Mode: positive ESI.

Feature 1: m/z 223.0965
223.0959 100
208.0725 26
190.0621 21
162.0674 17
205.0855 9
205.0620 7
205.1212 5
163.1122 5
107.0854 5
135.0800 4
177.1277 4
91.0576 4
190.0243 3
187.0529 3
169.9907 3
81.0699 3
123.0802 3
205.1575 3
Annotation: C12H15O4+; most likely C12H14O4 as [M+H]+. No structure assigned. Estimated probability 0.88. Eluted at 4.7 min.
Annotated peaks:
  81.0699 C6H9+ (loss of C6H6O4)
  107.0854 C8H11+ (loss of C4H4O4)
  123.0802 C8H11O+ (loss of C4H4O3)
  135.0800 C9H11O+ (loss of C3H4O3)
  162.0674 C10H10O2+•
  190.0621 C11H10O3+•
  205.0855 C12H13O3+ (loss of H2O)
  208.0725 C11H12O4+•
  223.0959 precursor

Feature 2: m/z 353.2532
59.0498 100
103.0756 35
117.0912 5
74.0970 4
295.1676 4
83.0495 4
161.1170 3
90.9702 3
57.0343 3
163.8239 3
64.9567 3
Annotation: [M+H]+ of C17H36O7; a weak lead is CC(O)COC(C)COC(C)COC(C)COC(C)COC(C)O or something close to it. Estimated probability 0.51. Eluted at 4.8 min.
Candidates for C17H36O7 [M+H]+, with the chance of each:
  CC(O)COC(C)COC(C)COC(C)COC(C)COC(C)O 8%
  CC(O)COC(C)COC(C)COC(C)COC(C)COCCO (in silico) 8%
  CC(CO)OCC(C)OCC(C)OCC(C)OCC(C)OCCO (in silico) 5%
  something else 79%
Annotated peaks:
  59.0498 C3H7O+
  103.0756 C5H11O2+
  117.0912 C6H13O2+

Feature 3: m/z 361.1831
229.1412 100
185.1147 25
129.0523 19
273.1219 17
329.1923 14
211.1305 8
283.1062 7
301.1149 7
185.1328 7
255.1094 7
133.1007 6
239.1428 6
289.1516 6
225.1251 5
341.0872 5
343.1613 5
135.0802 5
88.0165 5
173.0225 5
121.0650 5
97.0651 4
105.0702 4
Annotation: Precursor loses C5H8O4 to 229.1412. Fragments with one fitting formula: 135.0802 C9H11O+. Candidate ion formulas, none certain: C15H30NaO8+ 0.09. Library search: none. Eluted at 4.9 min.

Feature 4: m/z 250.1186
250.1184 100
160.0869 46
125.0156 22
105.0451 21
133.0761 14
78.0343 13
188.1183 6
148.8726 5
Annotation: C12H16N3O3+; most likely C12H15N3O3 as [M+H]+. No structure assigned. Estimated probability 0.74. Eluted at 5.1 min.
Candidates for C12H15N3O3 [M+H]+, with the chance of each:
  CCOC(=O)N1N=C(C)CC1(O)c1cccnc1 12%
  2-[(3-cyclobutylpyrazine-2-carbonyl)amino]propanoic acid, CC(NC(=O)c1nccnc1C1CCC1)C(=O)O 3%
  something else 85%
Annotated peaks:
  78.0343 C5H4N+ (loss of C7H12N2O3)
  105.0451 C6H5N2+ (loss of C6H11NO3)
  133.0761 C8H9N2+ (loss of C4H7NO3)
  160.0869 C9H10N3+ (loss of C3H6O3)
  188.1183 C11H14N3+ (loss of CH2O3)
  250.1184 precursor

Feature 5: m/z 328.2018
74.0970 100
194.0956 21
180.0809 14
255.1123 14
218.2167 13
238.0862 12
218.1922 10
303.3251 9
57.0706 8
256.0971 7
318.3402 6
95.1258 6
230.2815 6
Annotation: Fragments with one fitting formula: 74.0970 C4H12N+. Candidate ion formulas, none certain: C19H26N3O2+ 0.12. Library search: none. Eluted at 5.4 min.

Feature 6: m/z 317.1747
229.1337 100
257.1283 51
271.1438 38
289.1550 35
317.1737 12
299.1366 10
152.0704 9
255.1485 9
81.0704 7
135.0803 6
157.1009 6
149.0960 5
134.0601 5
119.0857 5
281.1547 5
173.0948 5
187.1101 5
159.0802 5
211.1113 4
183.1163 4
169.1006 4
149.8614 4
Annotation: Fragments with one fitting formula: 152.0704 C8H10NO2+, 149.0960 C10H13O+, 135.0803 C9H11O+, 81.0704 C6H9+. No confident formula. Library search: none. Eluted at 5.6 min.

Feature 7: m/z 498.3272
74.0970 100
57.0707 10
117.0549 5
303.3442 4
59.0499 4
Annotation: Tentative composition C23H48NO10+. Another ion of the same compound would help confirm this. Estimated probability 0.86. Eluted at 5.6 min.
Annotated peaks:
  57.0707 C4H9+
  74.0970 C4H12N+
  117.0549 C5H9O3+

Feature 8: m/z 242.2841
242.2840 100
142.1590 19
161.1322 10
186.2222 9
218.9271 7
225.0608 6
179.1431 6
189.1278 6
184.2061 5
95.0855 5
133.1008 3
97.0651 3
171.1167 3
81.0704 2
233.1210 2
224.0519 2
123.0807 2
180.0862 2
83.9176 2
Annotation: The ion is C16H36N+. Eluted at 5.7 min.

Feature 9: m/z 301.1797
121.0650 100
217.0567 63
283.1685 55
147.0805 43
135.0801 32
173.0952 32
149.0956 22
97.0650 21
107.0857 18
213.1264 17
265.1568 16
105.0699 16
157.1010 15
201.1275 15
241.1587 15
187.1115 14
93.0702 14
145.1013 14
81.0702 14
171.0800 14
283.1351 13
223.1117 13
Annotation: C19H25O3+; most likely C19H24O3 as [M+H]+. No structure assigned. Estimated probability 0.75. Eluted at 5.8 min.
Candidates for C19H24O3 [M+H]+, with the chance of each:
  Testolactone, CC12CCC3C(CCC4=CC(=O)C=CC43C)C1CCC(=O)O2 6%
  CC12CCC3C(CCC4=CC(=O)C=CC43C)C1CC(=O)OC2 4%
  CC12C=CC(=O)CC1=CC(O)C1C2CCC2(C)C(=O)CCC12 3%
  CC12C=CC(=O)C=C1CCC1C2C(O)CC2(C)C(=O)CCC12 3%
  something else 84%
Annotated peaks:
  81.0702 C6H9+
  93.0702 C7H9+
  97.0650 C6H9O+
  105.0699 C8H9+ (loss of C11H16O3)
  107.0857 C8H11+ (loss of C11H14O3)
  121.0650 C8H9O+ (loss of C11H16O2)
  135.0801 C9H11O+ (loss of C10H14O2)
  145.1013 C11H13+ (loss of C8H12O3)
  147.0805 C10H11O+ (loss of C9H14O2)
  149.0956 C10H13O+ (loss of C9H12O2)
  157.1010 C12H13+ (loss of C7H12O3)
  171.0800 C12H11O+ (loss of C7H14O2)
  187.1115 C13H15O+ (loss of C6H10O2)
  201.1275 C14H17O+ (loss of C5H8O2)
  223.1117 C16H15O+ (loss of C3H10O2)
  241.1587 C17H21O+ (loss of C2H4O2)

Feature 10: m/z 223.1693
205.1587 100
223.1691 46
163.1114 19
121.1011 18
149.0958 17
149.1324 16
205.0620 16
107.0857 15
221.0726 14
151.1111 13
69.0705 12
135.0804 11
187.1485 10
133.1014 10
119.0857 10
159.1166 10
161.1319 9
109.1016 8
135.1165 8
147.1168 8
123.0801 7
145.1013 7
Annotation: C14H23O2+; most likely C14H22O2 as [M+H]+. No structure assigned. Estimated probability 0.82. Eluted at 5.9 min.
Annotated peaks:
  69.0705 C5H9+ (loss of C9H14O2)
  107.0857 C8H11+ (loss of C6H12O2)
  109.1016 C8H13+ (loss of C6H10O2)
  119.0857 C9H11+ (loss of C5H12O2)
  121.1011 C9H13+ (loss of C5H10O2)
  123.0801 C8H11O+ (loss of C6H12O)
  133.1014 C10H13+ (loss of C4H10O2)
  135.0804 C9H11O+ (loss of C5H12O)
  135.1165 C10H15+ (loss of C4H8O2)
  145.1013 C11H13+ (loss of C3H10O2)
  147.1168 C11H15+ (loss of C3H8O2)
  149.0958 C10H13O+ (loss of C4H10O)
  149.1324 C11H17+ (loss of C3H6O2)
  151.1111 C10H15O+ (loss of C4H8O)
  159.1166 C12H15+ (loss of C2H8O2)
  161.1319 C12H17+ (loss of C2H6O2)
  163.1114 C11H15O+ (loss of C3H8O)
  187.1485 C14H19+ (loss of 2 H2O)
  205.1587 C14H21O+ (loss of H2O)
  223.1691 precursor

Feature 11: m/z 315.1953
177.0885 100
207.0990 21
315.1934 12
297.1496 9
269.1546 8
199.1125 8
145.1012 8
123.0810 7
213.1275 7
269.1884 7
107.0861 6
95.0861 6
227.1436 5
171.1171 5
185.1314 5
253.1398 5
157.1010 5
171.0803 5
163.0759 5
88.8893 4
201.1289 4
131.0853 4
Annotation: Tentative composition C20H27O3+. Some main peaks are unassigned, so the spectrum may be mixed. Eluted at 6.2 min.

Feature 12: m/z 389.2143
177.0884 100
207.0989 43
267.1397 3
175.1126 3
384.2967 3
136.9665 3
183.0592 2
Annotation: No confident formula. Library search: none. Eluted at 6.6 min.

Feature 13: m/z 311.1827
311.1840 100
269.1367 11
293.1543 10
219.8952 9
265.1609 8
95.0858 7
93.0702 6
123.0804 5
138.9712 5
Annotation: The ion is C15H28NaO5+. Another ion of the same compound would help confirm this. Eluted at 6.9 min.

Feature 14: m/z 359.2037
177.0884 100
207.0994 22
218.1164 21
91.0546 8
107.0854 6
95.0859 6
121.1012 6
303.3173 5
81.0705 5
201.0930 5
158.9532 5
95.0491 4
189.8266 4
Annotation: Fragments with one fitting formula: 121.1012 C9H13+, 107.0854 C8H11+, 95.0859 C7H11+, 91.0546 C7H7+. Candidate ion formulas, none certain: C16H32NaO7+ 0.12. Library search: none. Eluted at 6.9 min.

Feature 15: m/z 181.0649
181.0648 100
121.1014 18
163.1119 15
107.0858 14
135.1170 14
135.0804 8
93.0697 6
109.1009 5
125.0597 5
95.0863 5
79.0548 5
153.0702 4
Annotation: Tentative composition C13H9O+. This spectrum alone may not be enough to confirm it. Eluted at 7.2 min.

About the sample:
Source given for the study: environmental samples
Instrument: Q Exactive HF
Preparation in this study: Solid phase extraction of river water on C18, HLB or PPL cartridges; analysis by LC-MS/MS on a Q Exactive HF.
Extract: C18 solid phase extraction
Material: river water dissolved organic matter
Project: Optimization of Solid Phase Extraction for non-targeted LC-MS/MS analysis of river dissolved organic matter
